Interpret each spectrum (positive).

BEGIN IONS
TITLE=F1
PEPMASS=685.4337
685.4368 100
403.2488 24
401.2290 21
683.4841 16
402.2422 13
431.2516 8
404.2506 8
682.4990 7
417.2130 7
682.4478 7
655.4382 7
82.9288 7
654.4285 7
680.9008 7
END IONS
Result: Best ion formula, uncertain: C42H63NaO4P+. This ion alone may not settle the call. It comes off at 8.6 min.

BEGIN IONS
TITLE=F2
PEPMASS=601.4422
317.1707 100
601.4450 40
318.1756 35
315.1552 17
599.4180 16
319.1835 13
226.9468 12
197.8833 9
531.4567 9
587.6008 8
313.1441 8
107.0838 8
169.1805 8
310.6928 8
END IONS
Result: Best ion formula, uncertain: C37H61O6+. A better scan would help confirm this. Much of the strong signal is not assigned to this ion. It comes off at 8.6 min.

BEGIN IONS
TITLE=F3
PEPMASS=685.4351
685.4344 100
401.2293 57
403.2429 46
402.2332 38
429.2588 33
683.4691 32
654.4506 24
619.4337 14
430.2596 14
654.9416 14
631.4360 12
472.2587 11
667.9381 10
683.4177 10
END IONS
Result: Best ion formula, uncertain: C42H63NaO4P+. This ion alone may not settle the call. It comes off at 8.5 min.

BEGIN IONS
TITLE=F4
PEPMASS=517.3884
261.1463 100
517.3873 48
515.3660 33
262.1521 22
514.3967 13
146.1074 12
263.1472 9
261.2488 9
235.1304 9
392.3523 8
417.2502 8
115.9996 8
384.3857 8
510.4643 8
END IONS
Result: Likely formula C30H54O5 ([M+Na]+, ion C30H54NaO5+). A better scan would help confirm this. Confidence 0.87. It comes off at 8.0 min.
Fragment ions: 235.1304 C12H20NaO3+; 261.1463 C14H22NaO3+; 517.3873 C30H54NaO5+ precursor

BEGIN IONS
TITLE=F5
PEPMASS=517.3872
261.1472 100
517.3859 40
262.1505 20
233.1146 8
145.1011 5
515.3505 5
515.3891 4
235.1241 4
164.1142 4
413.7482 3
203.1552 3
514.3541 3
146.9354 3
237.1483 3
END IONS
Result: Likely formula C30H54O5 ([M+Na]+, ion C30H54NaO5+). A better scan would help confirm this. Confidence 0.91. It comes off at 7.9 min.
Fragment ions: 145.1011 C11H13+; 233.1146 C12H18NaO3+; 517.3859 C30H54NaO5+ precursor

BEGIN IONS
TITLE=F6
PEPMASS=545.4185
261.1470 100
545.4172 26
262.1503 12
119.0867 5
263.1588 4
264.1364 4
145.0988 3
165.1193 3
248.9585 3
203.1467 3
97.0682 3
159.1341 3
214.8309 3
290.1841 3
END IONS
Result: Likely formula C32H58O5 ([M+Na]+, ion C32H58NaO5+). A better scan would help confirm this. Confidence 0.81. It comes off at 8.4 min.

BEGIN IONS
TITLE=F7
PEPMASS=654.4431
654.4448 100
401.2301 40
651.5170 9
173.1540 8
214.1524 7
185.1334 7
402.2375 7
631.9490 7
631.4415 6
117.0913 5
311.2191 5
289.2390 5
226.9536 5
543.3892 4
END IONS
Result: Low-mass fragments fit 173.1540 C10H21O2+, 117.0913 C6H13O2+. Formula: undetermined. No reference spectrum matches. It comes off at 8.6 min.

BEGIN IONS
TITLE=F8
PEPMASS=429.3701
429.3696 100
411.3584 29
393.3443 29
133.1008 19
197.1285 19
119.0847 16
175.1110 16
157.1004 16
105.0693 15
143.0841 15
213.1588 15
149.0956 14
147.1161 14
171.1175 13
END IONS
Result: Best ion formula, uncertain: C29H49O2+. A better scan would help confirm this. It comes off at 8.1 min.

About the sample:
Source given for the study: Homo sapiens
Instrument: maXis
Study design: Swab samples were collected from a laptop surface and analysed by LC-MS/MS to profile surface chemistry.
Preparation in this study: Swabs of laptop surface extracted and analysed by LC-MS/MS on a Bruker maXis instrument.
Setting: laptop surface
Material: laptop surface swab
Dataset: laptop v3
